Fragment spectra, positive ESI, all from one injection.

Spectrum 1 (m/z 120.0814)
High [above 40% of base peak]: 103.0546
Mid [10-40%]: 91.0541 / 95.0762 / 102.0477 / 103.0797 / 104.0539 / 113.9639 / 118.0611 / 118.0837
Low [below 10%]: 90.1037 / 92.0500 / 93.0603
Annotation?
Composition C8H10N+; not identified further. A better scan would help confirm this. Confidence 0.97. Elutes at 0.5 min.
Peak formulas, by exact mass: 103.0546 C8H7+ (NH3 lost); 92.0500 C6H6N+ (C2H4 lost); 91.0541 C7H7+ (CH3N lost)

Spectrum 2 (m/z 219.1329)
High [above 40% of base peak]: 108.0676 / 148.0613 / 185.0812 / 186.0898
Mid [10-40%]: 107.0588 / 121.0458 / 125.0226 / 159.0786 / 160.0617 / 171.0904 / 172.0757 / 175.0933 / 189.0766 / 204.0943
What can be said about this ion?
Ranked ion formulas (unconfirmed): C9H19N2O4+, score 0.15. Elutes at 0.6 min.

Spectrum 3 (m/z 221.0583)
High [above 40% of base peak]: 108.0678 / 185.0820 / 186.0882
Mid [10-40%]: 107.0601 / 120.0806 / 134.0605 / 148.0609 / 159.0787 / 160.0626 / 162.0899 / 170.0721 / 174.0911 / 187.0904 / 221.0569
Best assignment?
Ion C10H10ClN4+, likely [M+H]+ of C10H9ClN4; structure open. Confidence 0.75. Elutes at 0.6 min.
Possible structures for C10H9ClN4 [M+H]+ (probability): 4-N-(6-chloropyridazin-3-yl)benzene-1,4-diamine, Nc1ccc(Nc2ccc(Cl)nn2)cc1 0.22; other 0.78
Peak formulas, by exact mass: 221.0569 precursor; 185.0820 C10H9N4+ (HCl lost); 170.0721 C10H8N3+ (H2ClN lost); 120.0806 C8H10N+; 107.0601 C6H7N2+

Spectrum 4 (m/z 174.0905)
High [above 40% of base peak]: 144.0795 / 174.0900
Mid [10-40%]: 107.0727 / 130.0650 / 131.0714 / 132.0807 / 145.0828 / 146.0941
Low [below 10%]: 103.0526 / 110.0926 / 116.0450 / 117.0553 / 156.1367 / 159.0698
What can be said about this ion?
[M+H]+ of C11H11NO; best candidate, uncertain: Pyroquilon, O=C1CCc2cccc3c2N1CC3. Confidence 0.56. Elutes at 0.6 min.
Possible structures for C11H11NO [M+H]+ (probability): Pyroquilon, O=C1CCc2cccc3c2N1CC3 0.56; other 0.44
Peak formulas, by exact mass: 144.0795 C10H10N+ (CH2O lost); 132.0807 C9H10N+ (C2H2O lost); 130.0650 C9H8N+ (C2H4O lost); 103.0526 C8H7+ (C3H5NO lost)

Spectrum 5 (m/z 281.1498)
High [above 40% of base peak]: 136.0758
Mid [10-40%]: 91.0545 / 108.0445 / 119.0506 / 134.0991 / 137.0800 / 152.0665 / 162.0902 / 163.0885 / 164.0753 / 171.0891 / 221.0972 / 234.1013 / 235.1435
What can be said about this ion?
Ion C14H21N2O4+, likely [M+H]+ of C14H20N2O4; structure open. Confidence 0.72. Elutes at 0.7 min.
Peak formulas, by exact mass: 235.1435 C13H19N2O2+ (CH2O2 lost); 163.0885 C9H11N2O+; 162.0902 C10H12NO+; 136.0758 C8H10NO+; 119.0506 C8H7O+; 108.0445 C6H6NO+; 91.0545 C7H7+

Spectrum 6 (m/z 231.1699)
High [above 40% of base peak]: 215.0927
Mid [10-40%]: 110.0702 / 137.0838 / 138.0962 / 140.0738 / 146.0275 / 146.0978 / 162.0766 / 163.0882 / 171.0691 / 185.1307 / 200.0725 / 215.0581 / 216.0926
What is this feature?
Best ion formula, uncertain: C11H23N2O3+. A better scan would help confirm this. Much of the strong signal is not assigned to this ion. Elutes at 0.8 min.

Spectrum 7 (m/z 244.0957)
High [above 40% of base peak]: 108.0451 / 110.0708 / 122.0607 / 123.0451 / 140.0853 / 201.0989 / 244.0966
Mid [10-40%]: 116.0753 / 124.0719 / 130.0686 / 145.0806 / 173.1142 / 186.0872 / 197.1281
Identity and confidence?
Best ion formula, uncertain: C14H14NO3+. A better scan would help confirm this. Much of the strong signal is not assigned to this ion. Elutes at 0.8 min.

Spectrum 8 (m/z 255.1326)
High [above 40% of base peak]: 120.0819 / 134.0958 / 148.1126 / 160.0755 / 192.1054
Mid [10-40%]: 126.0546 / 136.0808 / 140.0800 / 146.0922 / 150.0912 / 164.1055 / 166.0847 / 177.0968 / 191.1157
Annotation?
Best ion formula, uncertain: C12H19N2O4+. Another ion of the same compound would help confirm this. Confidence 0.81. Elutes at 0.8 min.
Peak formulas, by exact mass: 166.0847 C9H12NO2+ (C3H7NO2 lost); 164.1055 C10H14NO+ (C2H5NO3 lost); 160.0755 C10H10NO+ (C2H9NO3 lost); 150.0912 C9H12NO+; 148.1126 C10H14N+; 134.0958 C9H12N+; 126.0546 C6H8NO2+; 120.0819 C8H10N+

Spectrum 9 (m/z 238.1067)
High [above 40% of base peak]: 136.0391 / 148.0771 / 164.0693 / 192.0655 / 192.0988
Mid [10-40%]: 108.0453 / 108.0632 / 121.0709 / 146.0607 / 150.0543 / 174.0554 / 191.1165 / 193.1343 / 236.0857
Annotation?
Ion C12H16NO4+, likely [M+H]+ of C12H15NO4; structure open. Confidence 0.72. Elutes at 0.8 min.
Peak formulas, by exact mass: 192.0655 C10H10NO3+ (C2H6O lost); 174.0554 C10H8NO2+ (C2H8O2 lost); 164.0693 C9H10NO2+ (C3H6O2 lost); 150.0543 C8H8NO2+ (C4H8O2 lost); 148.0771 C9H10NO+ (C3H6O3 lost); 146.0607 C9H8NO+ (C3H8O3 lost); 136.0391 C7H6NO2+; 108.0453 C6H6NO+

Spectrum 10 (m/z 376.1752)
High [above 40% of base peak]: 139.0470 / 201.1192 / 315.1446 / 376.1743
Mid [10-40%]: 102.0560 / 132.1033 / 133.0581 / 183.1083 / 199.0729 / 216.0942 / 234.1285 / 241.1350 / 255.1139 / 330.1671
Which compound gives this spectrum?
Best ion formula, uncertain: C15H26N3O8+. This spectrum alone may not be enough to confirm it. Confidence 0.63. Elutes at 0.9 min.
Possible structures for C15H25N3O8 [M+H]+ (probability): Glu-Val-Glu, CC(C)C(NC(=O)C(N)CCC(=O)O)C(=O)NC(CCC(=O)O)C(=O)O 0.34; other 0.66
Peak formulas, by exact mass: 376.1743 precursor; 330.1671 C14H24N3O6+ (CH2O2 lost); 199.0729 C8H11N2O4+; 132.1033 C6H14NO2+; 102.0560 C4H8NO2+

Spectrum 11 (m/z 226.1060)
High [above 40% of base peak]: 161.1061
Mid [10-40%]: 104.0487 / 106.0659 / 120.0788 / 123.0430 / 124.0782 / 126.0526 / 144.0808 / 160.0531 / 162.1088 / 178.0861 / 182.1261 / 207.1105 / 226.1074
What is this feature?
Composition C11H16NO4+; not identified further. A better scan would help confirm this. Elutes at 0.9 min.

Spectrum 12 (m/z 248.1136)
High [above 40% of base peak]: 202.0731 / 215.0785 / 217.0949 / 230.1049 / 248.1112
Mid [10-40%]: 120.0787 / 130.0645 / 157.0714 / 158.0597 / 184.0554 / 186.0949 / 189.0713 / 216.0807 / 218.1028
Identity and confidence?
Mass differences fit H2O to 230.1049, CH2O to 218.1028, C2H6O to 202.0731. Elutes at 1.0 min.

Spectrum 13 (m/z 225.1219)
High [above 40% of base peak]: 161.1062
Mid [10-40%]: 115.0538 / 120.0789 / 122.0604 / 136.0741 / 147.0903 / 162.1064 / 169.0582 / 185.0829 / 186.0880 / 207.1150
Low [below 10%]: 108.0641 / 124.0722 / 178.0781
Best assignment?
Best ion formula, uncertain: C9H18N2NaO3+. Another ion of the same compound would help confirm this. Confidence 0.66. Elutes at 1.1 min.
Peak formulas, by exact mass: 169.0582 C5H10N2NaO3+ (C4H8 lost); 161.1062 C8H14N2Na+ (CH2O2 + H2O lost); 124.0722 C5H11NNaO+; 122.0604 C7H8NO+; 120.0789 C6H11NNa+; 115.0538 C9H7+; 108.0641 C3H10NO3+

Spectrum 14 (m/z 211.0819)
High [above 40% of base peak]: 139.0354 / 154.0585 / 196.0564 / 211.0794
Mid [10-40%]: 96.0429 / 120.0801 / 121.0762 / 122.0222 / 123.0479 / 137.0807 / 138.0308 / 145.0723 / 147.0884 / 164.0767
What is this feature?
Mass differences fit C2H2O3 to 137.0807. Elutes at 1.3 min.

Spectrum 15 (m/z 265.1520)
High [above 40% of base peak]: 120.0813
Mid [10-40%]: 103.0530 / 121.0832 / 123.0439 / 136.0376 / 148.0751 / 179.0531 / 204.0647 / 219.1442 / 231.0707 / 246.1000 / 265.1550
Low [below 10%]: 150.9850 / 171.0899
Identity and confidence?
Ion C14H21N2O3+, likely [M+H]+ of C14H20N2O3; structure open. A better scan would help confirm this. Confidence 0.79. Elutes at 1.4 min.
Peak formulas, by exact mass: 265.1550 precursor; 148.0751 C9H10NO+; 136.0376 C7H6NO2+; 123.0439 C7H7O2+; 120.0813 C8H10N+; 103.0530 C8H7+

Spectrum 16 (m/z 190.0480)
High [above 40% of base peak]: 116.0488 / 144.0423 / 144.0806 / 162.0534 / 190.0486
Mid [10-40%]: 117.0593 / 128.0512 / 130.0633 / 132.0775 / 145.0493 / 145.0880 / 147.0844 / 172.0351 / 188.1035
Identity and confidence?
Composition C10H8NO3+; not identified further. A better scan would help confirm this. Elutes at 1.4 min.

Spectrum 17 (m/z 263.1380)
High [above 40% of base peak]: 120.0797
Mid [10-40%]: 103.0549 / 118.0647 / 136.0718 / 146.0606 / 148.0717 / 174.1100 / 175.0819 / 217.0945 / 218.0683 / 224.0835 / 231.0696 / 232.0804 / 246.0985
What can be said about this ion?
Ranked ion formulas (unconfirmed): C14H19N2O3+, score 0.43. Mass differences fit C2H6O to 217.0945. Elutes at 1.4 min.

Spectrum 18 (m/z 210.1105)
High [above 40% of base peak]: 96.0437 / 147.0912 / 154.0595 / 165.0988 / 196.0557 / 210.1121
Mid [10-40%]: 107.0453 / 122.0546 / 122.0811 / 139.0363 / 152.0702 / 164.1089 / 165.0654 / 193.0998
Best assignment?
Best ion formula, uncertain: C11H16NO3+. A better scan would help confirm this. Much of the strong signal is not assigned to this ion. Elutes at 1.5 min.

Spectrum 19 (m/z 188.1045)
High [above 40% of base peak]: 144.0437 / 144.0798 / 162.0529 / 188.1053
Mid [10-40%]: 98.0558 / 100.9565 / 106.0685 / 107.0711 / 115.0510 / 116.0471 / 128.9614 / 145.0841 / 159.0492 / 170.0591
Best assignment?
Best ion formula, uncertain: C12H14NO+. A better scan would help confirm this. Much of the strong signal is not assigned to this ion. Elutes at 1.7 min.

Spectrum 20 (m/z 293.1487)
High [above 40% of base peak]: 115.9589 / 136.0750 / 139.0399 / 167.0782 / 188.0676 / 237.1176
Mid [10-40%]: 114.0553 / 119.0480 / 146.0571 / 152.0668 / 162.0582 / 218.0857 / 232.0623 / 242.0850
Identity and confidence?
Best ion formula, uncertain: C15H21N2O4+. A better scan would help confirm this. Much of the strong signal is not assigned to this ion. Elutes at 1.8 min.

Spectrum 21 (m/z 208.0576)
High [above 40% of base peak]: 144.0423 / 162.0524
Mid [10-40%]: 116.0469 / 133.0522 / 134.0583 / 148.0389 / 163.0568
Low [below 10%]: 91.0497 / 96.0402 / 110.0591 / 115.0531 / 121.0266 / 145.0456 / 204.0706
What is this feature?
Best ion formula, uncertain: C8H11NNaO4+. Confidence 0.66. Elutes at 1.8 min.
Peak formulas, by exact mass: 162.0524 C7H9NNaO2+ (CH2O2 lost); 148.0389 C8H6NO2+ (H5NaO2 lost); 144.0423 C7H7NNaO+ (CH2O2 + H2O lost); 134.0583 C6H9NNaO+ (C2H2O3 lost); 116.0469 C6H7NNa+ (C2H4O4 lost); 96.0402 C3H7NNaO+

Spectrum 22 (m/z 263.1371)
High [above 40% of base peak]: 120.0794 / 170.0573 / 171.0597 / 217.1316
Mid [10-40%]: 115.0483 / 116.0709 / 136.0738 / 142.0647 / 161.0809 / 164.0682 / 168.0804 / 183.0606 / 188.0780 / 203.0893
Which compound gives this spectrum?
Best ion formula, uncertain: C14H19N2O3+. A better scan would help confirm this. Much of the strong signal is not assigned to this ion. Elutes at 1.9 min.

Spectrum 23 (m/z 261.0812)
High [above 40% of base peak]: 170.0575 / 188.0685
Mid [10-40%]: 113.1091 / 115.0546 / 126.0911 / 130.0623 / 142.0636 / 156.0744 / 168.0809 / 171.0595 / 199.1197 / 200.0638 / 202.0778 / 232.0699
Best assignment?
Best ion formula, uncertain: C11H14N2NaO4+. A better scan would help confirm this. Confidence 0.63. Elutes at 2.0 min.
Peak formulas, by exact mass: 170.0575 C9H9NNaO+ (C2H5NO3 lost); 130.0623 C7H9NNa+; 126.0911 C7H12NO+; 115.0546 C9H7+

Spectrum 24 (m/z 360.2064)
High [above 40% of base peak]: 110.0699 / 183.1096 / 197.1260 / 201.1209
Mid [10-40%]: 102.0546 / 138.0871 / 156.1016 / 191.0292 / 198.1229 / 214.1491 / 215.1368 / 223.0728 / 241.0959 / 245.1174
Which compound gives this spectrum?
Mass differences fit C6H10O4 to 214.1491. Low-mass fragments fit 102.0546 C4H8NO2+. Elutes at 2.5 min.

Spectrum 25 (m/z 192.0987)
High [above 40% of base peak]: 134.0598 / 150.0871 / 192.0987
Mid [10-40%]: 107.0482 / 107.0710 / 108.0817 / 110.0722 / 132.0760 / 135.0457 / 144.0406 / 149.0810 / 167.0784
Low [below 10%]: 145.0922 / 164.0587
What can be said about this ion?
Mass differences fit C2H2O to 150.0871. Low-mass fragments fit 108.0817 C7H10N+. Elutes at 2.5 min.

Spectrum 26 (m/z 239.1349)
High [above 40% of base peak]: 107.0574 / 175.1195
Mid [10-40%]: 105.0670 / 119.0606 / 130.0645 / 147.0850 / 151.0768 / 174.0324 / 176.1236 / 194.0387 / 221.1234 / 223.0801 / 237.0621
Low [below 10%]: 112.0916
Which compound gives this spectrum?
Ranked ion formulas (unconfirmed): C7H19N4O5+, score 0.09. Mass differences fit H2O to 221.1234, CH2O2 + H2O to 175.1195. Elutes at 2.6 min.

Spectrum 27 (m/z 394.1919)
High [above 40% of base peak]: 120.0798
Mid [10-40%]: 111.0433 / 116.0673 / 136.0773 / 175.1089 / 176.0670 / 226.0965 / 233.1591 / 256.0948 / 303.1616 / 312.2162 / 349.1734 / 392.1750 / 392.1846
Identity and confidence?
Best ion formula, uncertain: C19H28N3O6+. A better scan would help confirm this. Confidence 0.72. Elutes at 2.7 min.
Peak formulas, by exact mass: 349.1734 C18H25N2O5+ (CH3NO lost); 303.1616 C18H23O4+ (CH5N3O2 lost); 256.0948 C10H14N3O5+; 176.0670 C5H10N3O4+; 175.1089 C7H15N2O3+; 136.0773 C8H10NO+; 120.0798 C8H10N+; 111.0433 C6H7O2+

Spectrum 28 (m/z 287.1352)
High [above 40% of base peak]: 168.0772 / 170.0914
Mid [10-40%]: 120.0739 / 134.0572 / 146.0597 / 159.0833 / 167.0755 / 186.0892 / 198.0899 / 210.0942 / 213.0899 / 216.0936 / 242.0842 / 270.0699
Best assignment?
Best ion formula, uncertain: C16H19N2O3+. A better scan would help confirm this. Much of the strong signal is not assigned to this ion. Elutes at 2.9 min.

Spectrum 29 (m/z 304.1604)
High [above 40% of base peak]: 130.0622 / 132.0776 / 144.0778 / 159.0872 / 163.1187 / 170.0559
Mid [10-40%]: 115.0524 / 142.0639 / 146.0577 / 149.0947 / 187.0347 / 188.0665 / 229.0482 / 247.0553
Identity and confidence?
Not annotated. Elutes at 2.9 min.

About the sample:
Organism or sample type: Homo sapiens
Mass spectrometer: maXis
Study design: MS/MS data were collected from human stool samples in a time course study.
Material: stool
Method: maXis instrument, MS/MS
Data set: Human Stool Study from Human Stool
